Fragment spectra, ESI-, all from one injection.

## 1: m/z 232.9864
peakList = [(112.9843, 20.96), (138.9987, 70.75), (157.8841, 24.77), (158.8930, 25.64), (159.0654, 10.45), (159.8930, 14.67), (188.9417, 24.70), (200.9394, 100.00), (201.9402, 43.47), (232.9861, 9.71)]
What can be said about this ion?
Reads as inorganic or metal-containing ion. The spectrum may be mixed. Retention 38.2 min. Energy setting: 21.5.

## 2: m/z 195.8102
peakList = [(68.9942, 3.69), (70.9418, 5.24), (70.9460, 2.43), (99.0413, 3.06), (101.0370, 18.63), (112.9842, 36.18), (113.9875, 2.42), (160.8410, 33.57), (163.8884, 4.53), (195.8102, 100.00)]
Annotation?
Reads as inorganic or metal-containing ion. Retention 38.2 min. Energy setting: 21.5.

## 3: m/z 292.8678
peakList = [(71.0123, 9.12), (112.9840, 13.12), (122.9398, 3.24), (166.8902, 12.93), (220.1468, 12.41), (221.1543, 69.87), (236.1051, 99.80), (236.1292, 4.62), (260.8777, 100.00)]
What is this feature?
Reads as inorganic or metal-containing ion. A better scan would help confirm this. The spectrum may be mixed. Retention 38.2 min. Energy setting: 21.5.

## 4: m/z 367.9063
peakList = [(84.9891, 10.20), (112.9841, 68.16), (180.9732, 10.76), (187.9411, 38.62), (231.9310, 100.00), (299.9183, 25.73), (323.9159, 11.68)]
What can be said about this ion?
Reads as inorganic or metal-containing ion. Retention 38.4 min. Energy setting: 21.5.

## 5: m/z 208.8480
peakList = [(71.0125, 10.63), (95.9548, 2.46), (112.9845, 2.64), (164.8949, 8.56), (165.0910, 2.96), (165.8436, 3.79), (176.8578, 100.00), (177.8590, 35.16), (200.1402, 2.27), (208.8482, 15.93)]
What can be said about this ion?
Reads as inorganic or metal-containing ion. Retention 38.2 min. Energy setting: 21.5.

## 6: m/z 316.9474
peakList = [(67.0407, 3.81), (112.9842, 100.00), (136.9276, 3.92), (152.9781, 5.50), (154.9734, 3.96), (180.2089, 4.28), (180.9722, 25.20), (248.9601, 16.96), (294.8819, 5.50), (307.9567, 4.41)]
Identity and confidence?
Likely salt cluster ion: C5HO6F6Na2-. Retention 38.4 min. Energy setting: 21.5.

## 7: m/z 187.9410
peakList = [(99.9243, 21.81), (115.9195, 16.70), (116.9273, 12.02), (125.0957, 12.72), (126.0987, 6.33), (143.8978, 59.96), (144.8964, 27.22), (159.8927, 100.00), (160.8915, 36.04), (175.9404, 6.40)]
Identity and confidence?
Reads as inorganic or metal-containing ion. The spectrum may be mixed. Retention 38.4 min. Energy setting: 21.5.

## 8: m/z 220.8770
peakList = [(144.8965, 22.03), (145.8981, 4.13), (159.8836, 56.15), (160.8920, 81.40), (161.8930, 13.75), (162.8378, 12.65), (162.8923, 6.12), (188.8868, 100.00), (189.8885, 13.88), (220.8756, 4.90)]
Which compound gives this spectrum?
Reads as inorganic or metal-containing ion. Retention 38.3 min. Energy setting: 21.5.

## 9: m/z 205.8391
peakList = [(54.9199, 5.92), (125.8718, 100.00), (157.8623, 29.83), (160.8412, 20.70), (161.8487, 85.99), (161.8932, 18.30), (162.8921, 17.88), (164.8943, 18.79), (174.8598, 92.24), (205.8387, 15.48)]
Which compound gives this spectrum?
Reads as inorganic or metal-containing ion. Retention 38.2 min. Energy setting: 21.5.

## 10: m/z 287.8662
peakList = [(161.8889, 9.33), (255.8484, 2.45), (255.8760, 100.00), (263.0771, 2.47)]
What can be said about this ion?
Reads as inorganic or metal-containing ion. A better scan would help confirm this. Retention 38.2 min. Energy setting: 21.5.

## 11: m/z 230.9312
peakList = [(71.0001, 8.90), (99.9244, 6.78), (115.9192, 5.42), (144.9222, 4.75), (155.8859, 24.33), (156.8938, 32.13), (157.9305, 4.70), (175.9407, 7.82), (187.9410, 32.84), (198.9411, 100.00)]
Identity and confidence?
Reads as inorganic or metal-containing ion. Retention 38.3 min. Energy setting: 21.5.

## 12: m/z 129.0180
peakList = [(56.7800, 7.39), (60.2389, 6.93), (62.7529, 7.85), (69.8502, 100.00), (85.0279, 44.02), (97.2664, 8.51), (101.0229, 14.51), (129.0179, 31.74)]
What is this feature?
Ion C5H5O4-, likely [M-H]- of C5H6O4; structure open. Some main peaks are unassigned, so the spectrum may be mixed. The spectrum may be mixed. Retention 38.2 min. Energy setting: 21.5.

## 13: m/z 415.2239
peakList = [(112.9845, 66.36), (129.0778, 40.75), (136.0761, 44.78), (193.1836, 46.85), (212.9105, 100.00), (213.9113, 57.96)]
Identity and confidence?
Best ion formula, uncertain: C23H31N2O5-. This ion alone may not settle the call. Some main peaks are unassigned, so the spectrum may be mixed. Retention 38.3 min. Energy setting: 21.5.

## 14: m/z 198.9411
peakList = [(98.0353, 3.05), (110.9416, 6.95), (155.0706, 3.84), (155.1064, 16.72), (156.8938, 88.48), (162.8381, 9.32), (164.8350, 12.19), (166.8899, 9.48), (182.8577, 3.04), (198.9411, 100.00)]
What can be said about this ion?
Reads as inorganic or metal-containing ion. The spectrum may be mixed. Retention 38.2 min. Energy setting: 21.5.

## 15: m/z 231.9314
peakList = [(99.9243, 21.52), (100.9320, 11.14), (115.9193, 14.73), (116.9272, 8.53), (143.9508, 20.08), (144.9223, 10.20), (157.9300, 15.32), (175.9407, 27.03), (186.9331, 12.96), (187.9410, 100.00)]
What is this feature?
Reads as inorganic or metal-containing ion. Retention 38.3 min. Energy setting: 21.5.

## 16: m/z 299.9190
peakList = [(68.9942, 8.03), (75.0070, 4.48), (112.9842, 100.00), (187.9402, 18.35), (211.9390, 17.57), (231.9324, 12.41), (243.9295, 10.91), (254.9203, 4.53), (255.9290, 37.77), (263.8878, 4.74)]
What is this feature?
Reads as inorganic or metal-containing ion. Retention 38.3 min. Energy setting: 21.5.

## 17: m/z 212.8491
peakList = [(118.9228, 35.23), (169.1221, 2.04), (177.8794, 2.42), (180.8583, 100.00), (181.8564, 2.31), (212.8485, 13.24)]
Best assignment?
Reads as inorganic or metal-containing ion. The spectrum may be mixed. Retention 38.2 min. Energy setting: 21.5.

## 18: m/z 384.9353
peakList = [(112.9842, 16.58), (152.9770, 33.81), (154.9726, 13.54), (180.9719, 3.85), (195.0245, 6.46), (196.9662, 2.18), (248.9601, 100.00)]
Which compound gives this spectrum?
Reads as inorganic or metal-containing ion. Retention 38.3 min. Energy setting: 21.5.

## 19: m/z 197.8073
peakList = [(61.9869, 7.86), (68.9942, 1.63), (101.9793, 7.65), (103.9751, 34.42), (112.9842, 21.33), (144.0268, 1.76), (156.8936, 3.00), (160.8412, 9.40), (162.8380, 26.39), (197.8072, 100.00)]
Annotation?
Reads as inorganic or metal-containing ion. The spectrum may be mixed. Retention 38.2 min. Energy setting: 21.5.

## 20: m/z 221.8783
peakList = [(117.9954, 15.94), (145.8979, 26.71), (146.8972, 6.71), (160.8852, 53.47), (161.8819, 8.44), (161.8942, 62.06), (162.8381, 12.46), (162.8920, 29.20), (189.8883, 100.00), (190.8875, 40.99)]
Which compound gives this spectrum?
Reads as inorganic or metal-containing ion. Retention 38.3 min. Energy setting: 21.5.

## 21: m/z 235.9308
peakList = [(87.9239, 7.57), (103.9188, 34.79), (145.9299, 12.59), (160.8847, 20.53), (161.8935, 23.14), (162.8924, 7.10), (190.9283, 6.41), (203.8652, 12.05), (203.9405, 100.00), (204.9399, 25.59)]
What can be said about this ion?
Reads as inorganic or metal-containing ion. The spectrum may be mixed. Retention 38.3 min. Energy setting: 21.5.

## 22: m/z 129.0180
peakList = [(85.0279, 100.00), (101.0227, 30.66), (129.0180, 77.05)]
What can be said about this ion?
Ion C5H5O4-, likely [M-H]- of C5H6O4; structure open. The spectrum may be mixed. Retention 38.3 min. Energy setting: 21.5.

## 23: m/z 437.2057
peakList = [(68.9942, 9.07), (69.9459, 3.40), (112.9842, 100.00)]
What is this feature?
Best ion formula, uncertain: C23H30N2NaO5-. This ion alone may not settle the call. Retention 38.2 min. Energy setting: 21.5.

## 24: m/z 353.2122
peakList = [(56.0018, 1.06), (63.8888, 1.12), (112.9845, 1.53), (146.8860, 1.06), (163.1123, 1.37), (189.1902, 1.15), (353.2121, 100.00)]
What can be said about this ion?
Best ion formula, uncertain: C23H29O3-. A better scan would help confirm this. Retention 38.3 min. Energy setting: 21.5.

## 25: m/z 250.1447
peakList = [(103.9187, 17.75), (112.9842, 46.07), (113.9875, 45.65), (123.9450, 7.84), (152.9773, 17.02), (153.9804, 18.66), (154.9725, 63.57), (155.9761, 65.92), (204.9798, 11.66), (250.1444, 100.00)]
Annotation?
Reads as inorganic or metal-containing ion. The spectrum may be mixed. Retention 38.2 min. Energy setting: 21.5.

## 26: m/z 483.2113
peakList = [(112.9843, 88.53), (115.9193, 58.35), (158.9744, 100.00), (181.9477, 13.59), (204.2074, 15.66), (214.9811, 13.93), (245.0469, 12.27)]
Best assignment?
Best ion formula, uncertain: C24H30F3N2O5-. This ion alone may not settle the call. Retention 38.2 min. Energy setting: 21.5.

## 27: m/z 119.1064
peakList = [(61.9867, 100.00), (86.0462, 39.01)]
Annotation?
Reads as inorganic or metal-containing ion. A better scan would help confirm this. The spectrum may be mixed. Retention 38.3 min. Energy setting: 21.5.

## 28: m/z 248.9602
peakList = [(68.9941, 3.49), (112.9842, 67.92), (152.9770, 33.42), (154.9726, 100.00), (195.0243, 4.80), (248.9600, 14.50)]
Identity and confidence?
Reads as inorganic or metal-containing ion. Retention 38.3 min. Energy setting: 21.5.

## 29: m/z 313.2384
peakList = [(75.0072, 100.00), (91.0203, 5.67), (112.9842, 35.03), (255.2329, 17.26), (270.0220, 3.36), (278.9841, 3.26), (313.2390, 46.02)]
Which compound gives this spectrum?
Ion C18H33O4-, likely [M-H]- of C18H34O4; structure open. Some main peaks are unassigned, so the spectrum may be mixed. Retention 38.2 min. Energy setting: 21.5.

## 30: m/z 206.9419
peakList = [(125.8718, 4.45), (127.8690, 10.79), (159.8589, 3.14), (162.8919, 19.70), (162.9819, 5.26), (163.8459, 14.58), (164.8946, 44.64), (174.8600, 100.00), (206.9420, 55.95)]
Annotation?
Reads as inorganic or metal-containing ion. The spectrum may be mixed. Retention 38.2 min. Energy setting: 21.5.

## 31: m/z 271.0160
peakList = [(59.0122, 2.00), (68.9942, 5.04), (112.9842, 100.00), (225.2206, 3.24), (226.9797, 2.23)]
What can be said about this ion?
Reads as inorganic or metal-containing ion. Retention 38.2 min. Energy setting: 21.5.

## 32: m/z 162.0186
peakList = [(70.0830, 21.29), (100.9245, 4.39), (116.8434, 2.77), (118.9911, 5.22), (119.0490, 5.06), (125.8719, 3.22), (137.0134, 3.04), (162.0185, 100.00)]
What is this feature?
Reads as inorganic or metal-containing ion. A better scan would help confirm this. Retention 38.2 min. Energy setting: 21.5.

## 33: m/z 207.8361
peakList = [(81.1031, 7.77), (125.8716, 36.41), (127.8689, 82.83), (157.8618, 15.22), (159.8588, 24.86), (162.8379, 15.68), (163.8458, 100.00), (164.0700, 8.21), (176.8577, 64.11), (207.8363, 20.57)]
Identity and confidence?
Reads as inorganic or metal-containing ion. The spectrum may be mixed. Retention 38.2 min. Energy setting: 21.5.

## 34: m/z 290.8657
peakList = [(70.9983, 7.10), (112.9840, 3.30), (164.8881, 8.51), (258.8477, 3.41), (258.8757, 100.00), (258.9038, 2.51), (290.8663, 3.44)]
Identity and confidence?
Reads as inorganic or metal-containing ion. A better scan would help confirm this. Retention 38.2 min. Energy setting: 21.5.

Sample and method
Organism: Solanum lycopersicum
MS platform: Thermo Q Exactive Plus Orbitrap
Preparation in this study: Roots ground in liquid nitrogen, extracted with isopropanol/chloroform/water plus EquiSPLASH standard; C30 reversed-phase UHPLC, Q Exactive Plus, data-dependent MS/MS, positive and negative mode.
Material: roots
Strain: Moneymaker
Extract: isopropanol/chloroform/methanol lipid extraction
Method: C30 reversed phase, negative mode
Treatment: hypoxia (48 h waterlogging)
Title: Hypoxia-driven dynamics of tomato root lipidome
